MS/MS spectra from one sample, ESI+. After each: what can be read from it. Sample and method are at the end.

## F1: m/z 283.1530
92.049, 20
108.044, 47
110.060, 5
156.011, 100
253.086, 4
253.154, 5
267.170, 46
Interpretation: Tentative composition C15H23O5+. A better scan would help confirm this. Some main peaks are unassigned, so the spectrum may be mixed. RT = 2.9 min

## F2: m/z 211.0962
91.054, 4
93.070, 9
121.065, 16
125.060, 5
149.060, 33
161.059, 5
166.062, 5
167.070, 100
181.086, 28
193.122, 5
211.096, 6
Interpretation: Losses from the precursor: CH2O to 181.086. The ion is C11H15O4+. A better scan would help confirm this. Confidence 0.98. RT = 2.9 min

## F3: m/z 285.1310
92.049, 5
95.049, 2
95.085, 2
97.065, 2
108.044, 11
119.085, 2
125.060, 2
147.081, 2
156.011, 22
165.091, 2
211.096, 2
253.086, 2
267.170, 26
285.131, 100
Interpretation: Fragments with one fitting formula: 108.044 C6H6NO+, 95.049 C6H7O+, 92.049 C6H6N+. RT = 2.9 min

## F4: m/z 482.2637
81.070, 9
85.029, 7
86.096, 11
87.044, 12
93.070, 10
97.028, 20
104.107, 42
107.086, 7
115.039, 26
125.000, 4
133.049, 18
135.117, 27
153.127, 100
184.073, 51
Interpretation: Fragments with one fitting formula: 153.127 C10H17O+, 135.117 C10H15+, 104.107 C5H14NO+. Possible markers: 104.107 (choline). Formula candidates: C27H36N3O5+ 0.19. RT = 2.9 min

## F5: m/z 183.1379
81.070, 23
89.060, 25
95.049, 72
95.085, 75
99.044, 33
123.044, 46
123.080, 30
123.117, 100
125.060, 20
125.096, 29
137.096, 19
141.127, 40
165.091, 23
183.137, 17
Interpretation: Losses from the precursor: C2H2O to 141.127, C2H6O to 137.096, C2H4O2 to 123.117. Fragments: 141.127 C9H17O+, 123.117 C9H15+, 95.085 C7H11+, 95.049 C6H7O+. C11H19O2+; most likely C11H18O2 as [M+H]+. No structure assigned. Confidence 0.83. RT = 3.0 min.
Candidates for C11H18O2 [M+H]+, with the chance of each: 6-(3-hexenyl)tetrahydro-2H-pyran-2-one, CCC=CCCC1CCCC(=O)O1, p=0.11; something else, p=0.89

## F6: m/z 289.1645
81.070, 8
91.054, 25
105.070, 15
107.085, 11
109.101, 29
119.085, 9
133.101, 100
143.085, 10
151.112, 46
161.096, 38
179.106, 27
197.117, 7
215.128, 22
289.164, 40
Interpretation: Losses from the precursor: C6H12O6 to 109.101. Fragment formulas: 179.106 C11H15O2+, 161.096 C11H13O+, 151.112 C10H15O+, 133.101 C10H13+, 109.101 C8H13+, 91.054 C7H7+. A weak lead: MG 11:2;O2, C14H24O6, [M+H]+. Confidence 0.57. RT = 3.0 min

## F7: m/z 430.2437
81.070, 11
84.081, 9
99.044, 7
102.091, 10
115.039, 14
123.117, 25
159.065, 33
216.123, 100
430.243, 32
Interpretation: Fragments: 216.123 C10H18NO4+, 159.065 C7H11O4+, 123.117 C9H15+. Likely COC(=O)CCC(=O)OCCN1C(C)(C)CC(OC(=O)CCC(=O)OC)CC1(C)C (C21H35NO8, [M+H]+). Class: Carboxylic acids and derivatives. Confidence 0.78. RT = 3.0 min.
Candidates for C21H35NO8 [M+H]+, with the chance of each: COC(=O)CCC(=O)OCCN1C(C)(C)CC(OC(=O)CCC(=O)OC)CC1(C)C, p=0.78; something else, p=0.22

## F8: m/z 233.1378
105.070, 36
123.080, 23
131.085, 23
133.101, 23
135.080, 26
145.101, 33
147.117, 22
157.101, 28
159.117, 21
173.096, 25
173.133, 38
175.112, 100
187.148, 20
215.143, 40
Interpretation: The ion is C11H21O5+. Another ion of the same compound would help confirm this. RT = 3.1 min

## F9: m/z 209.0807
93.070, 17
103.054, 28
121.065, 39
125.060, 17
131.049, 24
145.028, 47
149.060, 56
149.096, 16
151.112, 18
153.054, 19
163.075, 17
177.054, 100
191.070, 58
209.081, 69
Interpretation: Losses from the precursor: H2O to 191.070, CH4O to 177.054, CH2O2 to 163.075, C2H4O2 to 149.060. Tentatively Sinapaldehyde, COc1cc(C=CC=O)cc(OC)c1O (C11H12O4, [M+H]+). Confidence 0.64. RT = 3.1 min.
Candidates for C11H12O4 [M+H]+, with the chance of each: Sinapaldehyde, COc1cc(C=CC=O)cc(OC)c1O, p=0.64; 6,8-dimethoxy-2H-chromen-7-ol, COc1cc2c(c(OC)c1O)OCC=C2, p=0.05; C=CCC1=CC(=O)C(OC)=C(OC)C1=O (in silico), p=0.03; something else, p=0.28

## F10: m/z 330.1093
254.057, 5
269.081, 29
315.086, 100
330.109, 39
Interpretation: Reads as metal adduct ion. Confidence 0.59. RT = 3.1 min

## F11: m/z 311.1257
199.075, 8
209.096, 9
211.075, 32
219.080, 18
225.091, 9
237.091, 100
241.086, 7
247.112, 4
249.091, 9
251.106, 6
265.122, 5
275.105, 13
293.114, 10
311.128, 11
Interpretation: Losses from the precursor: 2 H2O to 275.105. C19H19O4+; most likely C19H18O4 as [M+H]+. No structure assigned. Confidence 0.85. RT = 3.1 min.
Candidates for C19H18O4 [M+H]+, with the chance of each: O=C1CCc2ccc(O)c(c2)-c2cc(ccc2O)CCC2OC12, p=0.18; O=C1C=CCCc2ccc(O)c(c2)-c2cc(ccc2O)CC1O, p=0.07; O=C1Cc2ccc(O)c(c2)-c2cc(ccc2O)CCCC2OC12, p=0.05; O=C1C=CC(O)Cc2ccc(O)c(c2)-c2cc(ccc2O)CC1, p=0.03; something else, p=0.67

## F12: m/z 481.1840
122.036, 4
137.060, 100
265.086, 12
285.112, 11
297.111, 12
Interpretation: Fragment formulas: 265.086 C17H13O3+, 137.060 C8H9O2+. Tentative composition C27H29O8+. Confidence 0.86. RT = 3.1 min

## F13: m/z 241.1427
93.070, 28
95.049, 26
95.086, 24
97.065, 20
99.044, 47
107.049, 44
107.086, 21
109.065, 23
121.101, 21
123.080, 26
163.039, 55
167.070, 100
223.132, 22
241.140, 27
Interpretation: Losses from the precursor: H2O to 223.132, C6H10O4 to 95.086. C13H21O4+; most likely C13H20O4 as [M+H]+. No structure assigned. Confidence 0.81. RT = 3.1 min

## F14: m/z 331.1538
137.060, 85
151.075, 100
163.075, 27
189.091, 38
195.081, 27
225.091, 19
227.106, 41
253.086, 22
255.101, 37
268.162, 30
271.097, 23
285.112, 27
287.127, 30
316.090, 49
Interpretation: Losses from the precursor: C2H6O to 285.112. C19H23O5+; most likely C19H22O5 as [M+H]+. No structure assigned. Confidence 0.89. RT = 3.1 min

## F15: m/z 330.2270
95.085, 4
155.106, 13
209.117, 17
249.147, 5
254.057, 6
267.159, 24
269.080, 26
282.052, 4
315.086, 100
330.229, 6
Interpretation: The ion is C17H32NO5+. A better scan would help confirm this. Some main peaks are unassigned, so the spectrum may be mixed. RT = 3.1 min

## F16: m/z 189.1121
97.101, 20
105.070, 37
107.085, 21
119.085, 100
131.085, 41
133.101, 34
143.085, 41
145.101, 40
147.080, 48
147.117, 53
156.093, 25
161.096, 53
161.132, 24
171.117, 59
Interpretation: Fragments: 107.085 C8H11+, 105.070 C8H9+, 97.101 C7H13+. C9H17O4+; most likely C9H16O4 as [M+H]+. No structure assigned. RT = 3.1 min

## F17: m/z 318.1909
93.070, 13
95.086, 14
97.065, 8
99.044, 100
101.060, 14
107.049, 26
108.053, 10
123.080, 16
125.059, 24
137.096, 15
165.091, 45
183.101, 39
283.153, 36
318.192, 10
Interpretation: Losses from the precursor: H2O + NH3 to 283.153. Fragments: 283.153 C15H23O5+, 183.101 C10H15O3+, 165.091 C10H13O2+, 99.044 C5H7O2+. C15H28NO6+; most likely C15H24O6 as [M+NH4]+. No structure assigned. Confidence 0.89. RT = 3.1 min

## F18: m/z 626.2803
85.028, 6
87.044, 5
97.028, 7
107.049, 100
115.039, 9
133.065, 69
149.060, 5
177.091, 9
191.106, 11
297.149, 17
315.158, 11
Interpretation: Main product ions: 133.065 C9H9O+, 107.049 C7H7O+. Tentatively O=C(CCc1ccc(O)cc1)CC(CCc1ccc(O)cc1)OC1OCC(O)C(OC2OC(CO)C(O)C(O)C2O)C1O or a related isomer (C30H40O13, [M+NH4]+). Class: Diarylheptanoids. Confidence 0.52. RT = 3.2 min.
Candidates for C30H40O13 [M+NH4]+, with the chance of each: O=C(CCc1ccc(O)cc1)CC(CCc1ccc(O)cc1)OC1OC(CO)C(O)C(O)C1OC1OCC(O)(CO)C1O, p=0.05; O=C(CCc1ccc(O)cc1)CC(CCc1ccc(O)cc1)OC1OC(COC2OC(CO)C(O)C2O)C(O)C(O)C1O, p=0.04; O=C(CCc1ccc(O)cc1)CC(CCc1ccc(O)cc1)OC1OC(COC2OCC(O)(CO)C2O)C(O)C(O)C1O, p=0.04; O=C(CCc1ccc(O)cc1)CC(CCc1ccc(O)cc1)OC1OCC(O)C(OC2OC(CO)C(O)C(O)C2O)C1O, p=0.03; something else, p=0.84

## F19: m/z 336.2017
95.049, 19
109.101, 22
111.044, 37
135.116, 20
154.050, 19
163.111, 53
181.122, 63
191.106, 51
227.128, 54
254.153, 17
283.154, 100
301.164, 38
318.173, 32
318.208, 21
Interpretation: Losses from the precursor: H2O + NH3 to 301.164. Fragments: 301.164 C15H25O6+, 283.154 C15H23O5+, 227.128 C12H19O4+, 191.106 C12H15O2+, 181.122 C11H17O2+, 163.111 C11H15O+. A weak lead: MG 12:2;O3, C15H26O7, [M+NH4]+. Confidence 0.70. RT = 3.2 min

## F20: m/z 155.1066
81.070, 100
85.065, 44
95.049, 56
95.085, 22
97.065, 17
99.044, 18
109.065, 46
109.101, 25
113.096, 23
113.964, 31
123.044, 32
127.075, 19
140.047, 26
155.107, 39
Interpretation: Losses from the precursor: C2H2O to 113.096, CH2O2 to 109.101, C2H6O to 109.065, C2H4O2 to 95.085. Peaks explained: 95.049 C6H7O+, 81.070 C6H9+. C9H15O2+; most likely C9H14O2 as [M+H]+. No structure assigned. Confidence 0.80. RT = 3.2 min

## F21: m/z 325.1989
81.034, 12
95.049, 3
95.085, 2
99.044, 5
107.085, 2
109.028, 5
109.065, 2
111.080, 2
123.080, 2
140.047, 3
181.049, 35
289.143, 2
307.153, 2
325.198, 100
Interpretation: Fragments with one fitting formula: 109.028 C6H5O2+, 99.044 C5H7O2+, 81.034 C5H5O+. Formula candidates: C18H29O5+ 0.75. RT = 3.3 min

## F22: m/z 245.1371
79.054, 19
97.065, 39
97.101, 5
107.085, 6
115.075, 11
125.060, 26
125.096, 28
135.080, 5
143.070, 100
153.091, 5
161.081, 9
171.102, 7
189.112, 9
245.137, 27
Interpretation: Tentative composition C12H21O5+. Another ion of the same compound would help confirm this. Confidence 0.73. RT = 3.3 min

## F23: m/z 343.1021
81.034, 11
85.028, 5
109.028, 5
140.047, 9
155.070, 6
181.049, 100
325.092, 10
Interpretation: Losses from the precursor: H2O to 325.092, C6H10O5 to 181.049. Tentatively COc1cc(C(=O)OCC2OC(O)C(O)C(O)C2O)cc(OC)c1O or a related isomer (C15H20O10, [M+H-H2O]+). Class: Tannins. Confidence 0.59. RT = 3.3 min.
Candidates for C15H20O10 [M+H-H2O]+, with the chance of each: COc1cc(C(=O)OCC2OC(O)C(O)C(O)C2O)cc(OC)c1O, p=0.59; Benzoic acid + 1O, 2MeO, O-Hex, COc1cc(C(=O)OC2OC(CO)C(O)C(O)C2O)cc(OC)c1O, p=0.05; something else, p=0.36

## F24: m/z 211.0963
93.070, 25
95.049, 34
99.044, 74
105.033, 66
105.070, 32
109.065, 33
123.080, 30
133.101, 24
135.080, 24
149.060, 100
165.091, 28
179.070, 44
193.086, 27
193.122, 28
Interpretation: Losses from the precursor: H2O to 193.086, CH4O to 179.070, CH2O2 to 165.091. Main product ions: 179.070 C10H11O3+, 149.060 C9H9O2+, 105.033 C7H5O+, 99.044 C5H7O2+. Tentatively 2-(2-Hydroxyethoxy)ethyl benzoate, O=C(OCCOCCO)c1ccccc1 (C11H14O4, [M+H]+). Class: Benzene and substituted derivatives. Confidence 0.53. RT = 3.3 min.
Candidates for C11H14O4 [M+H]+, with the chance of each: 2-(2-Hydroxyethoxy)ethyl benzoate, O=C(OCCOCCO)c1ccccc1, p=0.53; something else, p=0.47

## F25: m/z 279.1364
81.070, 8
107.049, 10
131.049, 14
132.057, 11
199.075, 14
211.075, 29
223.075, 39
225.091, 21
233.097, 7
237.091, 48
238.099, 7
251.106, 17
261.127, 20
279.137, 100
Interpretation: Losses from the precursor: H2O to 261.127, C5H8 to 211.075. Peaks explained: 237.091 C16H13O2+, 223.075 C15H11O2+. C19H19O2+; most likely C19H18O2 as [M+H]+. No structure assigned. Confidence 0.87. RT = 3.3 min.
Candidates for C19H18O2 [M+H]+, with the chance of each: Oc1ccc2cc1-c1cc(ccc1O)CCC=CC=CC2, p=0.21; Oc1ccc2cc1Oc1ccc(cc1)CCC=CC=CC2, p=0.08; something else, p=0.71

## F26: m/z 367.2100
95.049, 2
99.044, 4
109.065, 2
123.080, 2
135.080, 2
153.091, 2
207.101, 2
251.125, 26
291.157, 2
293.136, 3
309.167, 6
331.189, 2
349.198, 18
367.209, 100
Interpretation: Reads as magnesium adduct ion (MgC16H36O5Cl+). Confidence 0.67. RT = 3.3 min

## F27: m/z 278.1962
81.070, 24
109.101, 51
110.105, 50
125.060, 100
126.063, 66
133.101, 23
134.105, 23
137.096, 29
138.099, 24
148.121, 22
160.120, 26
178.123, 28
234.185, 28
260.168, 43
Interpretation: Tentative composition C13H28NO5+. Another ion of the same compound would help confirm this. RT = 3.4 min

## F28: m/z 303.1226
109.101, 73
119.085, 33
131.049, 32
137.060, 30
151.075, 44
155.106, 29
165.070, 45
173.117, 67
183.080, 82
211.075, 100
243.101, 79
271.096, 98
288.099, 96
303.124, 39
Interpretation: Losses from the precursor: CH4O to 271.096, C2H4O2 to 243.101. Fragments: 271.096 C16H15O4+, 211.075 C14H11O2+, 183.080 C13H11O+. Tentatively COc1ccc(C=Cc2cc(OC)c(O)c(OC)c2)cc1O or a related isomer (C17H18O5, [M+H]+). Confidence 0.51. RT = 3.4 min

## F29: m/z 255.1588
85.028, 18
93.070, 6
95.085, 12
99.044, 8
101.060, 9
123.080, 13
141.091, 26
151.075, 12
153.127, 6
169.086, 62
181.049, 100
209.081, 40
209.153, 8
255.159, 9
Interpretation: Fragment formulas: 169.086 C9H13O3+, 141.091 C8H13O2+. C14H23O4+; most likely C14H22O4 as [M+H]+. No structure assigned. Confidence 0.75. RT = 3.5 min

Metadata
Organism listed for the study: Homo sapiens
Acquired on: Q Exactive
Preparation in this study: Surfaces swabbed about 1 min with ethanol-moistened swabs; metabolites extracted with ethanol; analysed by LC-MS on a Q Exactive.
Extract: ethanol
Setting: house
Material: surface swab
Dataset: Homechem LCMS data
Keywords: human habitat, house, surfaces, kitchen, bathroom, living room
